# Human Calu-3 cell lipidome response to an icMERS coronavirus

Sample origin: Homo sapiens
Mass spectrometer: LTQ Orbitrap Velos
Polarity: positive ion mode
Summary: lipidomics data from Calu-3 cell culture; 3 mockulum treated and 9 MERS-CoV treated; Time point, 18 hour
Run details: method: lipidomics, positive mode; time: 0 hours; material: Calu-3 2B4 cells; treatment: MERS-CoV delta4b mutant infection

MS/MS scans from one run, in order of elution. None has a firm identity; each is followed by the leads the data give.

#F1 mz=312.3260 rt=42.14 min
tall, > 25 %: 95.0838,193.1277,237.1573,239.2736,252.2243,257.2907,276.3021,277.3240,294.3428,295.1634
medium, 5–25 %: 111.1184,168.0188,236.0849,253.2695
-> Ion formula probably C20H42NO+.

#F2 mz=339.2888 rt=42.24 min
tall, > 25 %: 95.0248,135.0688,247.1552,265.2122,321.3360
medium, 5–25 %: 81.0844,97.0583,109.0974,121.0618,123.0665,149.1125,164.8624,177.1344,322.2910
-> The ion is C21H39O3+. This scan alone may not settle the call. Some main peaks are unassigned, so the spectrum may be mixed.

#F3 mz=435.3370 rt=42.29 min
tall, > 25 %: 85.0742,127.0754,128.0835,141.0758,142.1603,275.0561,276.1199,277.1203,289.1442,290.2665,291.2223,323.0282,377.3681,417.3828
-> Small ions: 127.0754 C7H11O2+. No formula scored well. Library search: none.

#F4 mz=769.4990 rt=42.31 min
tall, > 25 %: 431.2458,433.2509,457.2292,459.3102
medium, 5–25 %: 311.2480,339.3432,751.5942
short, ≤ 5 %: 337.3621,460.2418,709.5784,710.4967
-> Ion formula probably C40H75NaO10P+. This ion alone may not settle the call.

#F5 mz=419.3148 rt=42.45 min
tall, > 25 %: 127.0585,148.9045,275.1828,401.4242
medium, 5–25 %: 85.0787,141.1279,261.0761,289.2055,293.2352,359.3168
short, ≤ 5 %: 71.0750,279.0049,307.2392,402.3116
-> The ion is C26H43O4+. This scan alone may not settle the call. Some main peaks are unassigned, so the spectrum may be mixed.

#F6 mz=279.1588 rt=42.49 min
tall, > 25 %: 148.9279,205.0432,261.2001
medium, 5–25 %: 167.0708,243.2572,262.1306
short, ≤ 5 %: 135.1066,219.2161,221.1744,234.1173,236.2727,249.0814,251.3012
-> Ion formula probably C16H23O4+. This scan alone may not settle the call. Some main peaks are unassigned, so the spectrum may be mixed.

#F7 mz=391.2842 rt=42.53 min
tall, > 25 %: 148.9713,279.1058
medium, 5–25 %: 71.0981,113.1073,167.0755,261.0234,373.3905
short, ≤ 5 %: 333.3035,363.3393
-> Ion formula probably C24H39O4+. This scan alone may not settle the call. Some main peaks are unassigned, so the spectrum may be mixed.

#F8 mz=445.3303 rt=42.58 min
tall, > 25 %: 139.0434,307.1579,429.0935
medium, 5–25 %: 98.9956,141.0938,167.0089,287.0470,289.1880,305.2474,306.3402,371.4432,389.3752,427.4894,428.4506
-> Ion formula probably C28H45O4+. This scan alone may not settle the call. Some main peaks are unassigned, so the spectrum may be mixed.

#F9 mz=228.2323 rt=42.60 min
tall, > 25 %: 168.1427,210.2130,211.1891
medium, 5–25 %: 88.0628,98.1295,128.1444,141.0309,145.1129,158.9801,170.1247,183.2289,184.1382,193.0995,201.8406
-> Ion formula probably C14H30NO+. This scan alone may not settle the call. Some main peaks are unassigned, so the spectrum may be mixed.

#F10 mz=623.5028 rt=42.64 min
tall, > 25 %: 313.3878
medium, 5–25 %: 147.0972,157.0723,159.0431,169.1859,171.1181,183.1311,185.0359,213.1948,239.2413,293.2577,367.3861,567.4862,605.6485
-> The ion is C41H67O4+. This scan alone may not settle the call. Some main peaks are unassigned, so the spectrum may be mixed.

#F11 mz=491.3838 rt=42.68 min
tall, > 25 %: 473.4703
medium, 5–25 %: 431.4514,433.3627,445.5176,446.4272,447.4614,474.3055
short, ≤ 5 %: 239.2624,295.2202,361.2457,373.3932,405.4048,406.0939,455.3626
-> Ion formula probably C29H51N2O4+. This scan alone may not settle the call. Some main peaks are unassigned, so the spectrum may be mixed.

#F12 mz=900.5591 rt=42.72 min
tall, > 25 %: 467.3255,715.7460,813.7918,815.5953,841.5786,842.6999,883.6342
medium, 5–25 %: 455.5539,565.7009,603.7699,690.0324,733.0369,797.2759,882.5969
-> Ion formula probably C47H83NO13P+. This ion alone may not settle the call.

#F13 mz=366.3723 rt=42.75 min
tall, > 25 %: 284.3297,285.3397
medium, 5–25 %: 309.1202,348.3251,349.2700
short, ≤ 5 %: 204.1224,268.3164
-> Ion formula probably C24H48NO+.

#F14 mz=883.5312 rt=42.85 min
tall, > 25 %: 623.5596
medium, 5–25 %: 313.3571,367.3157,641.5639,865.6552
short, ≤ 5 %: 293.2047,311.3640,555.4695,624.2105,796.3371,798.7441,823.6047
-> Tentatively the lipid PI 38:6 (C47H79O13P, [M+H]+). This ion alone may not settle the call.
Fragment ions: 623.5596 = C39H75O5+

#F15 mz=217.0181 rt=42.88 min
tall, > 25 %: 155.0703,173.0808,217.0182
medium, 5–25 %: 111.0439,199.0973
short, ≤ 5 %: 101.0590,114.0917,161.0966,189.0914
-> Small ions: 111.0439 C6H7O2+. No formula scored well. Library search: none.

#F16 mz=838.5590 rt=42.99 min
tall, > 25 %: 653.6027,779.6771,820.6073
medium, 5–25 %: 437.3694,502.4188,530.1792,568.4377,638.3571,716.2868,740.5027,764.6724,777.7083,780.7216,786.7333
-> Ion formula probably C46H81NO10P+.
Fragment ions: 740.5027 = C44H71NO6P+ (C2H10O4 lost) | 568.4377 = C36H58NO4+

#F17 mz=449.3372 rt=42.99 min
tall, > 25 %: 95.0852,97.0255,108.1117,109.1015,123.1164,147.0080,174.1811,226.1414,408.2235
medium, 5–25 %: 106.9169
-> Ion formula probably C26H45N2O4+.
Fragment ions: 123.1164 = C9H15+ | 109.1015 = C8H13+ | 95.0852 = C7H11+

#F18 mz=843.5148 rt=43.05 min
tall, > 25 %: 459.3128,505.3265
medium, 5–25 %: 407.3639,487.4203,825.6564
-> Ion formula probably C46H77NaO10P+.
Fragment ions: 505.3265 = C24H51NaO7P+

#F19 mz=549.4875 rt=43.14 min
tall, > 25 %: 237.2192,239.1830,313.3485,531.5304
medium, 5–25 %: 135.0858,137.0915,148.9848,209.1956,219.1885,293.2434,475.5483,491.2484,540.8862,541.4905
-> The ion is C35H65O4+. This scan alone may not settle the call.

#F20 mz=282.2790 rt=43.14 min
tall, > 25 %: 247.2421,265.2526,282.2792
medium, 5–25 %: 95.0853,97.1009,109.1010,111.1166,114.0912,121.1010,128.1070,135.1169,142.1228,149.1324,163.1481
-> Tentatively the lipid FA 18:1 amide (C18H35NO, [M+H]+).
Fragment ions: 282.2792 = C18H36NO+ (precursor) | 265.2526 = C18H33O+ (NH3 lost) | 247.2421 = C18H31+ (H2O + NH3 lost) | 149.1324 = C11H17+ | 142.1228 = C8H16NO+ | 135.1169 = C10H15+ | 128.1070 = C7H14NO+ | 121.1010 = C9H13+ | 114.0912 = C6H12NO+ | 111.1166 = C8H15+ | 109.1010 = C8H13+ | 97.1009 = C7H13+ | 95.0853 = C7H11+

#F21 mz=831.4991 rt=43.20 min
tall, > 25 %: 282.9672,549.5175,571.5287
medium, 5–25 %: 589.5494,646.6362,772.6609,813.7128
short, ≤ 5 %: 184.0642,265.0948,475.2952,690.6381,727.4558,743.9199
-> The ion is C41H77NaO13P+. This scan alone may not settle the call.

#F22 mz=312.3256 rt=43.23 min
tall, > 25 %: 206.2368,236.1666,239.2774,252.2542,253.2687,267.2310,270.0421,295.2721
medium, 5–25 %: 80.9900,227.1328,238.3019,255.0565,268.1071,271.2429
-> Ion formula probably C20H42NO+. This scan alone may not settle the call.

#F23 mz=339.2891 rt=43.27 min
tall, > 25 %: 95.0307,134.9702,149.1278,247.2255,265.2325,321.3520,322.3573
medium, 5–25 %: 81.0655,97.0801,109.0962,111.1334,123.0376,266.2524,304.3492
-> Ion formula probably C21H39O3+. Some main peaks are unassigned, so the spectrum may be mixed.

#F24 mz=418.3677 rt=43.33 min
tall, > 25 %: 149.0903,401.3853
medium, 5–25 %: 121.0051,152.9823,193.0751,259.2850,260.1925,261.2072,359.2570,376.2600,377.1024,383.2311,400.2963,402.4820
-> Ion formula probably C27H48NO2+.

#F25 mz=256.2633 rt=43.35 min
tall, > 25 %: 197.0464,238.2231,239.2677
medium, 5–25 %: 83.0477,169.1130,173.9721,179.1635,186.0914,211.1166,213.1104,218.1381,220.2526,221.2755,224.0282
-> Ion formula probably C16H34NO+. This scan alone may not settle the call. Some main peaks are unassigned, so the spectrum may be mixed.

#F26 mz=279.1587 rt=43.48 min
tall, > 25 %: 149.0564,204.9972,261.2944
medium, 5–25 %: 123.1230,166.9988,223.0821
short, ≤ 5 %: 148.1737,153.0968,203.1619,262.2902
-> Ion formula probably C16H23O4+. This scan alone may not settle the call. Some main peaks are unassigned, so the spectrum may be mixed.

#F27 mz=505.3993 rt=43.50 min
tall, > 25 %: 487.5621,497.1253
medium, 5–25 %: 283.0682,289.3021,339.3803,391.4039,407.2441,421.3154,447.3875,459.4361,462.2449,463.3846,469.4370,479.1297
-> Ion formula probably C30H53N2O4+. This scan alone may not settle the call. Some main peaks are unassigned, so the spectrum may be mixed.

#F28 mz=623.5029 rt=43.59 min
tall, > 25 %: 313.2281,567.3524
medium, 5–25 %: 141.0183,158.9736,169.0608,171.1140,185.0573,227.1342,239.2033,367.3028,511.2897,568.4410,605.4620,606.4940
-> The ion is C41H67O4+. This scan alone may not settle the call. Some main peaks are unassigned, so the spectrum may be mixed.

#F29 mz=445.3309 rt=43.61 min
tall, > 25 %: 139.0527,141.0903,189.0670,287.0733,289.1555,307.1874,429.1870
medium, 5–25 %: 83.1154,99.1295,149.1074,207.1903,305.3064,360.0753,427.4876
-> Ion formula probably C28H45O4+. This scan alone may not settle the call. Some main peaks are unassigned, so the spectrum may be mixed.
